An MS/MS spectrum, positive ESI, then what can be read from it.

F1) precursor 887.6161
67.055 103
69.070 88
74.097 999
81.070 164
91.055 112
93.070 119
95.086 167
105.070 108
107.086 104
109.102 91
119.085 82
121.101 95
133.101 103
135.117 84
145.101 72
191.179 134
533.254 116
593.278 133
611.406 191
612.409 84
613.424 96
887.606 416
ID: Low-mass fragments fit 145.101 C11H13+, 135.117 C10H15+, 119.085 C9H11+, 109.102 C8H13+, 107.086 C8H11+, 105.070 C8H9+, 95.086 C7H11+, 93.070 C7H9+, 91.055 C7H7+, 81.070 C6H9+, 74.097 C4H12N+. Retention 12.3 min.

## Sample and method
Source given for the study: environmental samples
Instrument: Q Exactive HF
Preparation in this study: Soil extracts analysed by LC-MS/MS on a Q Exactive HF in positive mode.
Method: positive mode LC-MS/MS, Q Exactive HF
Setting: forest
Material: forest soil
Data set: Tuebingen Forest Soil Meta-Metabolome
Keywords: Soil, Meta-Metabolome
